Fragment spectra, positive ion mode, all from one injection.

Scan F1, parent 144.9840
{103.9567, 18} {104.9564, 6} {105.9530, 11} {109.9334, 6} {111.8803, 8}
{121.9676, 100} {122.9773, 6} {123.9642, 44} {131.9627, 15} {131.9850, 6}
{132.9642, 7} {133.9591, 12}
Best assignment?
Reads as inorganic or metal-containing ion. Estimated probability 0.80. Elutes at 13.1 min.

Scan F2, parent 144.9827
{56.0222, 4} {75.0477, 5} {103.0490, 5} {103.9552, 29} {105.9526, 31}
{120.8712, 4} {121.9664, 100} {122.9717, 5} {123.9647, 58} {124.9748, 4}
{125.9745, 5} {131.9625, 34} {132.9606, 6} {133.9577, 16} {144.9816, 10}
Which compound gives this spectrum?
Reads as inorganic or metal-containing ion. Estimated probability 0.80. Elutes at 14.0 min.

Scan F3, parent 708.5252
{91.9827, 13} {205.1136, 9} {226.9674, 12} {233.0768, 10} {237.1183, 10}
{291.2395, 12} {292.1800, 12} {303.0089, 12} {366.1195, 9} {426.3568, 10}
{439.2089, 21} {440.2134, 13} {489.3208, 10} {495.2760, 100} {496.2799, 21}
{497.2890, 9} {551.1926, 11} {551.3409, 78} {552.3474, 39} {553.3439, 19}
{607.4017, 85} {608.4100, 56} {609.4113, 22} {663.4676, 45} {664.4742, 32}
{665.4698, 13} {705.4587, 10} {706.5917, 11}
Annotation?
Tentative formulas, best first: C37H74NO11+ (score 0.21, explains 87%). Precursor loses C2H7N to 663.4676. Elutes at 11.5 min.

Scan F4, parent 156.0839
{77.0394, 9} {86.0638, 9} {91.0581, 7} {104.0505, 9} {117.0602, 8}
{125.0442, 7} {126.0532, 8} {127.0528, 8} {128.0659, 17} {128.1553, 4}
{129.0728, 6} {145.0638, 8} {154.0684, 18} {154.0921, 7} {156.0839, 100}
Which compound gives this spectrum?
Precursor loses HCN to 129.0728. Elutes at 12.0 min.

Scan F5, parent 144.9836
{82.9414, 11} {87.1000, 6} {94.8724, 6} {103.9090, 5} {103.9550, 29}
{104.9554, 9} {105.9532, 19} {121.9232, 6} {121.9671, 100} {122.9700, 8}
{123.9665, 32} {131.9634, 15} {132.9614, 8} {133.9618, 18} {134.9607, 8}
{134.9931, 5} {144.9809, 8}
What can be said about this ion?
Reads as inorganic or metal-containing ion. Estimated probability 0.80. Elutes at 13.6 min.

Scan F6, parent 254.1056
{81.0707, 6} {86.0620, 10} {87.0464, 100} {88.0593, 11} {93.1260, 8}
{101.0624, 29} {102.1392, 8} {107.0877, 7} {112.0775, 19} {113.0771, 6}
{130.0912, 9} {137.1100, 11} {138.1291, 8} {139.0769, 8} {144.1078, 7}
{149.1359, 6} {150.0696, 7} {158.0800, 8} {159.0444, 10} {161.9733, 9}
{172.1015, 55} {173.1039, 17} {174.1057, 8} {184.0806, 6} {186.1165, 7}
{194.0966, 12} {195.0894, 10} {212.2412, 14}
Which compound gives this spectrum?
By mass alone: 138.1291 C9H16N+, 112.0775 C6H10NO+, 81.0707 C6H9+. Elutes at 11.9 min.

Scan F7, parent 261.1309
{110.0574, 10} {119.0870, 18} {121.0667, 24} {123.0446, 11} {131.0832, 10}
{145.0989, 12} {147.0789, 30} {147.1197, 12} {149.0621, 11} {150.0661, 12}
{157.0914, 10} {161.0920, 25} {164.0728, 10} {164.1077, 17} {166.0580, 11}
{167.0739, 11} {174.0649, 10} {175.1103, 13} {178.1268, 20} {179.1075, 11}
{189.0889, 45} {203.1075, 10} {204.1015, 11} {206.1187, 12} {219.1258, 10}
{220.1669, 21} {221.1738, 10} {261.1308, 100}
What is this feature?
Not annotated. Elutes at 14.0 min.

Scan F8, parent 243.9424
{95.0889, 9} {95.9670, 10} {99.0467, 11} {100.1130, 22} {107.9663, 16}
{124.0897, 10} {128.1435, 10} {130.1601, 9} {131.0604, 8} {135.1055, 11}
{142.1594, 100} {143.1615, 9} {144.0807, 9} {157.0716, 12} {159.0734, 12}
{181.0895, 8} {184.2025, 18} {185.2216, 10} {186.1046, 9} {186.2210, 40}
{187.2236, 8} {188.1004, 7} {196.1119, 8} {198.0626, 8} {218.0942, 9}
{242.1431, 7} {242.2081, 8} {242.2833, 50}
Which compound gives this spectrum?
No annotation. Elutes at 14.0 min.

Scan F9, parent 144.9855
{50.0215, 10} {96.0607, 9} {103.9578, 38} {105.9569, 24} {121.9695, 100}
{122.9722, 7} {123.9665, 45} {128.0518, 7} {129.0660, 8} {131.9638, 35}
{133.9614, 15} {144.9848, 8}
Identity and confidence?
Reads as inorganic or metal-containing ion. Estimated probability 0.80. Elutes at 12.0 min.

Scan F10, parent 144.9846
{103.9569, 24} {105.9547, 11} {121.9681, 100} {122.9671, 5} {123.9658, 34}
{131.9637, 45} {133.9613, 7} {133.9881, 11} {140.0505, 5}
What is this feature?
Reads as inorganic or metal-containing ion. Estimated probability 0.80. Elutes at 12.5 min.

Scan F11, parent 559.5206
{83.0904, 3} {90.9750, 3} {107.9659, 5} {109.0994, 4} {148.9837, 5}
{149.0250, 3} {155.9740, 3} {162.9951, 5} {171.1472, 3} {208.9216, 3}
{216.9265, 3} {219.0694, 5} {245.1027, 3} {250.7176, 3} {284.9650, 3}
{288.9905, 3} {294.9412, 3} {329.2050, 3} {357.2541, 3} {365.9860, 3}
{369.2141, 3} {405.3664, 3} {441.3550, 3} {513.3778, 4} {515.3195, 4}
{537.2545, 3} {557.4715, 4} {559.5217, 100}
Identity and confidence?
Ion formula probably C34H68N2NaO2+. Another ion of the same compound would help confirm this. Elutes at 12.8 min.

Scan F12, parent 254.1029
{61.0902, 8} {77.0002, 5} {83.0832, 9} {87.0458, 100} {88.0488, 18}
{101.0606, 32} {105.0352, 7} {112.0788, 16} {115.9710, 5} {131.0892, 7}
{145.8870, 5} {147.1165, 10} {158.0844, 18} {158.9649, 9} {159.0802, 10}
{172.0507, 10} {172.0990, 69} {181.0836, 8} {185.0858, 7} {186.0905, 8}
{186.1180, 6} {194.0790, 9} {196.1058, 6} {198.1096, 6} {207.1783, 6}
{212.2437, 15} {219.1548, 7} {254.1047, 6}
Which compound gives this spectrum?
Ion formula probably C10H17NNaO5+. This scan alone may not settle the call. Elutes at 13.0 min.

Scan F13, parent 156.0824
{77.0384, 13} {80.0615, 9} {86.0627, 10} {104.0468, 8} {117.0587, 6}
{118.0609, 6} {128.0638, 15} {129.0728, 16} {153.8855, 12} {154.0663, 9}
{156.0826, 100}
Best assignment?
Ion formula probably C11H10N+. Elutes at 13.1 min.

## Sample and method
Sample origin: Homo sapiens
Acquired on: maXis
Study design: Untargeted LC-MS metabolomics of human breast milk samples to detect maternal drugs and dietary compounds in milk. The runs are milk samples from mothers plus blanks; there is no experimental group design.
This injection: material: breast milk; method: RPLC positive mode, maXis impact HD
Project: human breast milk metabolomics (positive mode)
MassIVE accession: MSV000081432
